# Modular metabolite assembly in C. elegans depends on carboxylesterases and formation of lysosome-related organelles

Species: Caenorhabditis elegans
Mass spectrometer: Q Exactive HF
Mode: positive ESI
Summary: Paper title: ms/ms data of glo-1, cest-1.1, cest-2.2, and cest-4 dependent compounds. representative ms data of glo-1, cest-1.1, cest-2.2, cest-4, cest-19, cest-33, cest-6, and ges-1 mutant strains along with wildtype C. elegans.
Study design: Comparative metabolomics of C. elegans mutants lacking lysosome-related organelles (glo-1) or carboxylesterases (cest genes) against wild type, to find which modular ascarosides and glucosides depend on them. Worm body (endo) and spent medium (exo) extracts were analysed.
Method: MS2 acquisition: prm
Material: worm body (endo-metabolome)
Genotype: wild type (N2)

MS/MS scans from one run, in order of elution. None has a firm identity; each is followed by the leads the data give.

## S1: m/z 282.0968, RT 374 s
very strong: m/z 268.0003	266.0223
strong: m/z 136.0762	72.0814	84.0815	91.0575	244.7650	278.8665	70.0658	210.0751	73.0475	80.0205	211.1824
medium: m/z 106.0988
Fragments with one fitting formula: 136.0762 C8H10NO+, 84.0815 C5H10N+, 72.0814 C4H10N+, 70.0658 C4H8N+. Possible markers: 136.0762 (tyrosine immonium), 84.0815 (lysine or pipecolate immonium), 70.0658 (proline immonium). Formula: undetermined. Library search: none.

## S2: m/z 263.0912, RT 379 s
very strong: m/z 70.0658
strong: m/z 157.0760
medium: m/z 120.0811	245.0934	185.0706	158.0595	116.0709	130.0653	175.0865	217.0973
Fragments with one fitting formula: 157.0760 C10H9N2+, 130.0653 C9H8N+, 120.0811 C8H10N+, 116.0709 C5H10NO2+, 70.0658 C4H8N+. Possible markers: 70.0658 (proline immonium). Formula: undetermined. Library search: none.

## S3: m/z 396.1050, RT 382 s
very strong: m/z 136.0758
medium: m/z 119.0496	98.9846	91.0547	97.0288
C14H23NO10P+; most likely C14H22NO10P as [M+H]+. No structure assigned. Estimated probability 0.81.
Possible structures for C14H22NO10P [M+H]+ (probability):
- NCC(O)c1ccc(OC2OC(COP(=O)(O)O)C(O)C(O)C2O)cc1 (in silico): 0.14
- none of these: 0.86

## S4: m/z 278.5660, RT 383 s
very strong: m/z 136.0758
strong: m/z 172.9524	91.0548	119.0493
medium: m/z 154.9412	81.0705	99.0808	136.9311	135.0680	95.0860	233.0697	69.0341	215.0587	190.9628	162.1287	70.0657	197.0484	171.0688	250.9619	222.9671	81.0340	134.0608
Fragments with one fitting formula: 70.0657 C4H8N+, 69.0341 C4H5O+. Formula: undetermined. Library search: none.

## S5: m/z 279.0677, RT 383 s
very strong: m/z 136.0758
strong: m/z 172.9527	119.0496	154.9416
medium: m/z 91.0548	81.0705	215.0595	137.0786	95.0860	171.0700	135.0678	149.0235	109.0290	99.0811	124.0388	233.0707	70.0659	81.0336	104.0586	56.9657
Fragments with one fitting formula: 109.0290 C6H5O2+, 99.0811 C6H11O+, 95.0860 C7H11+, 91.0548 C7H7+, 81.0705 C6H9+. Possible markers: 91.0548 (benzyl or tropylium). Formula: undetermined. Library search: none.

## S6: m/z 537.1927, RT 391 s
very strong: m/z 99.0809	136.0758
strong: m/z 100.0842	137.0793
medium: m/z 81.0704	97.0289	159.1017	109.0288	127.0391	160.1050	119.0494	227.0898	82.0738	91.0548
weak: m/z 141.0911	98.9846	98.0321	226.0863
Fragments with one fitting formula: 159.1017 C8H15O3+, 136.0758 C8H10NO+, 99.0809 C6H11O+, 97.0289 C5H5O2+, 81.0704 C6H9+. Possible markers: 136.0758 (tyrosine immonium). Formula: undetermined. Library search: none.

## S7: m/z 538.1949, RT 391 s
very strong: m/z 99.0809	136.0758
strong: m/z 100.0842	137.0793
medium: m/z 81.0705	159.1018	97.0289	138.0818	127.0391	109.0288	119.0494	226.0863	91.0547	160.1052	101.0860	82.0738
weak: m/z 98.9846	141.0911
Fragments with one fitting formula: 159.1018 C8H15O3+, 136.0758 C8H10NO+, 99.0809 C6H11O+, 97.0289 C5H5O2+, 81.0705 C6H9+. Possible markers: 136.0758 (tyrosine immonium). Formula: undetermined. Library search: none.

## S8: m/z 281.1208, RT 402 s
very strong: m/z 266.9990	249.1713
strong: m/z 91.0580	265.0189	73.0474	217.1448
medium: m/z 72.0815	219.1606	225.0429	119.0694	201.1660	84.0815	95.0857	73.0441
Fragments with one fitting formula: 95.0857 C7H11+, 84.0815 C5H10N+, 72.0815 C4H10N+. Formula: undetermined. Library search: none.
